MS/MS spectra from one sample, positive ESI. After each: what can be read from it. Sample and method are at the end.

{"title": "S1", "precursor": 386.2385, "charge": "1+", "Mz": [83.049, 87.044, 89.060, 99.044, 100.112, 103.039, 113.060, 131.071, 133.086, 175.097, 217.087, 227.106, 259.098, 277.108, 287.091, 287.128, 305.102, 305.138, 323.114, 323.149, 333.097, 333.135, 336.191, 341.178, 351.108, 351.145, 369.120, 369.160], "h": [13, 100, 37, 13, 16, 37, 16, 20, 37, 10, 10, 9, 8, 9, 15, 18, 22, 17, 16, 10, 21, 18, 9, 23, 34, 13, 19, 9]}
Likely formula C16H32O9 ([M+NH4]+, ion C16H36NO9+). A better scan would help confirm this. Estimated probability 0.83. RT = 3.5 min

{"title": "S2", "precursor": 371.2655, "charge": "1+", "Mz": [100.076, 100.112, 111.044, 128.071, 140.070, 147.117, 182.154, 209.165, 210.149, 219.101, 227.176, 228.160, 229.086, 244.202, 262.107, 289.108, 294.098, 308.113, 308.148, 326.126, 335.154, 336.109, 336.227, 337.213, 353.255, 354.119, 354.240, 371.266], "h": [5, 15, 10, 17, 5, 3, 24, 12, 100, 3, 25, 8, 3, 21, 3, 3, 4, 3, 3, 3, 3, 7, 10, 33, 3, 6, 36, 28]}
Neutral losses: NH3 to 354.240. Likely N'-[6-[(6-amino-6-oxohexanoyl)amino]hexyl]hexanediamide, NC(=O)CCCCC(=O)NCCCCCCNC(=O)CCCCC(N)=O (C18H34N4O4, [M+H]+). Estimated probability 0.75. RT = 3.5 min.
Candidates for C18H34N4O4 [M+H]+, with the chance of each: N'-[6-[(6-amino-6-oxohexanoyl)amino]hexyl]hexanediamide, NC(=O)CCCCC(=O)NCCCCCCNC(=O)CCCCC(N)=O 0.75; none of these 0.25

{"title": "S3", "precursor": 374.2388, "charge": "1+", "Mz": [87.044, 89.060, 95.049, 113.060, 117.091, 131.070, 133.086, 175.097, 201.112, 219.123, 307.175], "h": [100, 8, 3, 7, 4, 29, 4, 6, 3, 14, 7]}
Best ion formula, uncertain: C15H36NO9+. Estimated probability 0.66. RT = 3.5 min.
Candidates for C15H32O9 [M+NH4]+, with the chance of each: COC(O)COCCOCCOCCOCCOCCOCCO 0.41; none of these 0.59

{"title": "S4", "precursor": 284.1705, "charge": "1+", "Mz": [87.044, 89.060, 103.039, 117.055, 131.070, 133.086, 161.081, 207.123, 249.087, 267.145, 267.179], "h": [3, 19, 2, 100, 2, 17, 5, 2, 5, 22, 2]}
Neutral losses: NH3 to 267.145. Tentatively COC(=O)COCCOCCOCCOCCO (C11H22O7, [M+NH4]+). Likely class: Carboxylic acids and derivatives. Estimated probability 0.69. RT = 3.5 min.
Candidates for C11H22O7 [M+NH4]+, with the chance of each: COC(=O)COCCOCCOCCOCCO 0.69; none of these 0.31

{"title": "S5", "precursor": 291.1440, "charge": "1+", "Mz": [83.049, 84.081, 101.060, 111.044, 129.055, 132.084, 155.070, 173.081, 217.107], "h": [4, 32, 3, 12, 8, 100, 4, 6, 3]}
Small ions: 173.081 C8H13O4+, 129.055 C6H9O3+, 111.044 C6H7O2+, 84.081 C5H10N+. No formula scored well. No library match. RT = 3.5 min

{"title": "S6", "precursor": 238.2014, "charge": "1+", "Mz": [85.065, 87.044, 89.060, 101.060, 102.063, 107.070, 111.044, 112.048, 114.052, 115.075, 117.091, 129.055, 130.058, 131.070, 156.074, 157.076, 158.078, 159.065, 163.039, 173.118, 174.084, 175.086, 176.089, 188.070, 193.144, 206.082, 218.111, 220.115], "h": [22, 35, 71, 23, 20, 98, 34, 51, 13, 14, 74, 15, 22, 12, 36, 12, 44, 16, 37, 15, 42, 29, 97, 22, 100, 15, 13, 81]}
Neutral losses: C2H7N to 193.144. Likely formula C11H24O4 ([M+NH4]+, ion C11H28NO4+). RT = 3.6 min

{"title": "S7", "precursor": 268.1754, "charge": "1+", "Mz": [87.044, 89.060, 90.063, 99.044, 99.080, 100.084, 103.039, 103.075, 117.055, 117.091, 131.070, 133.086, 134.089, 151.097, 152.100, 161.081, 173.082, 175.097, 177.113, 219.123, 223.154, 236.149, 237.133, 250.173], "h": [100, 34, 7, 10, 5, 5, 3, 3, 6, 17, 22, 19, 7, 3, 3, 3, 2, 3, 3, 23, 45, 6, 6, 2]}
Neutral losses: CH3NO to 223.154. Likely formula C11H22O6 ([M+NH4]+, ion C11H26NO6+). Estimated probability 0.90. RT = 3.6 min

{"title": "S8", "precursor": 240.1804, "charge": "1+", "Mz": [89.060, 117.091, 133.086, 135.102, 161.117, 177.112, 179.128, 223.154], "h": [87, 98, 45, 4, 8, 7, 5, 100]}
Neutral losses: NH3 to 223.154. Tentatively 3,6,9,12-Tetraoxatetradecan-1-ol, CCOCCOCCOCCOCCO (C10H22O5, [M+NH4]+). Likely class: Organooxygen compounds. Estimated probability 0.69. RT = 3.6 min.
Candidates for C10H22O5 [M+NH4]+, with the chance of each: 3,6,9,12-Tetraoxatetradecan-1-ol, CCOCCOCCOCCOCCO 0.69; none of these 0.31

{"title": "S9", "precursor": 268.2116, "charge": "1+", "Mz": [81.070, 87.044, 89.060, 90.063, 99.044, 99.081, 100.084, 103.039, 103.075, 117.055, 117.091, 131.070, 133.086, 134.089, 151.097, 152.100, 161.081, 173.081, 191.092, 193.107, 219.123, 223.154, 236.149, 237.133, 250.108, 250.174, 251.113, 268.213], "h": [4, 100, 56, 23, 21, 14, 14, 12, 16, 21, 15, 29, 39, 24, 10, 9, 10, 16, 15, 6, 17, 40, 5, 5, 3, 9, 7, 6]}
Neutral losses: C2H7N to 223.154. Likely formula C12H26O5 ([M+NH4]+, ion C12H30NO5+). Estimated probability 0.83. RT = 3.6 min

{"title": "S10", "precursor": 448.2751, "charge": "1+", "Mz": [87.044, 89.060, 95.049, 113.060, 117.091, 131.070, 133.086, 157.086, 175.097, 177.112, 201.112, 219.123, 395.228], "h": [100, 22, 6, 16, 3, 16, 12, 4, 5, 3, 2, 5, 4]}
Best ion formula, uncertain: C18H42NO11+. Estimated probability 0.66. RT = 3.7 min

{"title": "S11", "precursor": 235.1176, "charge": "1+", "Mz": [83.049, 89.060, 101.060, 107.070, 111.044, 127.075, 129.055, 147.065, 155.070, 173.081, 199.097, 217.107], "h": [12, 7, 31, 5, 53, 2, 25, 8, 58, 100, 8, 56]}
Neutral losses: H2O to 217.107. Tentatively 6-[2-(2-hydroxyethoxy)ethoxy]-6-oxohexanoic acid, O=C(O)CCCCC(=O)OCCOCCO (C10H18O6, [M+H]+). Likely class: Hydroxy acids and derivatives. Estimated probability 0.53. RT = 3.7 min.
Candidates for C10H18O6 [M+H]+, with the chance of each: 6-[2-(2-hydroxyethoxy)ethoxy]-6-oxohexanoic acid, O=C(O)CCCCC(=O)OCCOCCO 0.53; bis(2-hydroxyethyl) hexanedioate, O=C(CCCCC(=O)OCCO)OCCO 0.18; none of these 0.29

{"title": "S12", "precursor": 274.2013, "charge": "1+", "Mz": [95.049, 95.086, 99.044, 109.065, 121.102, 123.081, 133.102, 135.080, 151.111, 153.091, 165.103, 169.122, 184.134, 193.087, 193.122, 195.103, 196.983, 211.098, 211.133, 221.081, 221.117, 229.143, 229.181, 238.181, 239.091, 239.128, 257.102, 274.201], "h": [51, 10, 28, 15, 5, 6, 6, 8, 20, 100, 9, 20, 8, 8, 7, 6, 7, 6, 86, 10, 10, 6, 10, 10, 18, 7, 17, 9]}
Neutral losses: CH3NO to 229.181. Ion formula C14H28NO4+; adduct and structure open. A better scan would help confirm this. Estimated probability 0.95. RT = 3.7 min

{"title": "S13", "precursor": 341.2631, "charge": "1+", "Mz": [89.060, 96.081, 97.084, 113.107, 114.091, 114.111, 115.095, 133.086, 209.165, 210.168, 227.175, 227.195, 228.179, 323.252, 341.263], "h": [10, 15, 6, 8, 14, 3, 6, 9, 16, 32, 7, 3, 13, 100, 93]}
Neutral losses: H2O to 323.252. Best ion formula, uncertain: C18H34N3O3+. What was isolated is the M+1 isotope of that ion. RT = 3.8 min

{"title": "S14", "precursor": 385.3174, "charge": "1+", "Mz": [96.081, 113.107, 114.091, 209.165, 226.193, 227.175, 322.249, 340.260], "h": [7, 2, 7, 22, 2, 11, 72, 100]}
Neutral losses: C2H7N to 340.260. Small ions: 114.091 C6H12NO+, 96.081 C6H10N+. Formula candidates: C20H41N4O3+ 0.74. The first would be C20H40N4O3 as [M+H]+. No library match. RT = 3.8 min

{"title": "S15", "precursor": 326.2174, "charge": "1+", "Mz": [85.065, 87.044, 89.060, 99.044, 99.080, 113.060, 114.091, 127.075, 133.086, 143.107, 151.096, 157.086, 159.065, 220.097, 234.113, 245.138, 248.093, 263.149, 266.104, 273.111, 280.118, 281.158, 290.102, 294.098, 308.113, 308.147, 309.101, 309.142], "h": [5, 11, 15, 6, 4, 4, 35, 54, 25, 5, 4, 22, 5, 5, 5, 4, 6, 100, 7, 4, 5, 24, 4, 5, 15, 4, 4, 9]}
Best ion formula, uncertain: C14H32NO7+. Estimated probability 0.56. RT = 3.8 min

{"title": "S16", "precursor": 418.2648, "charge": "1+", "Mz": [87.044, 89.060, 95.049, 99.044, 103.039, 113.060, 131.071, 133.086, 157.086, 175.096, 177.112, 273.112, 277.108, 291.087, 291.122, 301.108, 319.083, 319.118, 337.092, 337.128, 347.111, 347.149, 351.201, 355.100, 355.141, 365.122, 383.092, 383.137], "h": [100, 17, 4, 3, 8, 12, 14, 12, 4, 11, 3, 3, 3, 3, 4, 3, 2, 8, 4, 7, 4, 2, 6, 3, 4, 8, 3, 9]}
Tentatively COC(O)COCCOCCOCCOCCOCCOCCOCCO or a related isomer (C17H36O10, [M+NH4]+). Estimated probability 0.50. RT = 3.8 min.
Candidates for C17H36O10 [M+NH4]+, with the chance of each: COC(O)COCCOCCOCCOCCOCCOCCOCCO 0.27; none of these 0.73

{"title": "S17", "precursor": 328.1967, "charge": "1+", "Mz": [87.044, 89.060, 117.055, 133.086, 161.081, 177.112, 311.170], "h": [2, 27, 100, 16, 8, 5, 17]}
Neutral losses: NH3 to 311.170. Likely COC(=O)COCCOCCOCCOCCOCCO (C13H26O8, [M+NH4]+). Likely class: Carboxylic acids and derivatives. Estimated probability 0.73. RT = 3.8 min.
Candidates for C13H26O8 [M+NH4]+, with the chance of each: COC(=O)COCCOCCOCCOCCOCCO 0.73; none of these 0.27

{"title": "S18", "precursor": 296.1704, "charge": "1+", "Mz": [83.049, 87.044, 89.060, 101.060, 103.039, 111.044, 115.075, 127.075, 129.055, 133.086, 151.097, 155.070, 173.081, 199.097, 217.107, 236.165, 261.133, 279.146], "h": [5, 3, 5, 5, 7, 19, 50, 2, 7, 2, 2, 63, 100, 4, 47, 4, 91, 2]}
Neutral losses: H2O + NH3 to 261.133. Ion formula C12H26NO7+; adduct and structure open. Estimated probability 1.00. RT = 3.9 min

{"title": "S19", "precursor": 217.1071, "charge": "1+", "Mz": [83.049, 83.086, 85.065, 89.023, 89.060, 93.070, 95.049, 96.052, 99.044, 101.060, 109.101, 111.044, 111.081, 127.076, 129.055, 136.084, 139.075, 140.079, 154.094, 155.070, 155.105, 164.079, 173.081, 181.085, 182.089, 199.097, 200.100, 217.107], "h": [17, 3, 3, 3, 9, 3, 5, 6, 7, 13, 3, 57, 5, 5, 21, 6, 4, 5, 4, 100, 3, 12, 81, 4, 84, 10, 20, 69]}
Neutral losses: H2O to 199.097. Likely formula C10H16O5 ([M+H]+, ion C10H17O5+). A better scan would help confirm this. Estimated probability 0.73. RT = 3.9 min.
Candidates, with the chance of each: Lactone G (AA-DEG), O=C1CCCCC(=O)OCCOCCO1 as [M+H]+ 0.11; bis(2-hydroxyethyl) hexanedioate, O=C(CCCCC(=O)OCCO)OCCO as [M+H-H2O]+ 0.03; none of these 0.86

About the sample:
Source given for the study: environmental samples
Acquired on: Q Exactive
Setting: coral reef
Material: reef water dissolved organic matter
Study: Moorea2021 Diel PearlJam Recharge
Repository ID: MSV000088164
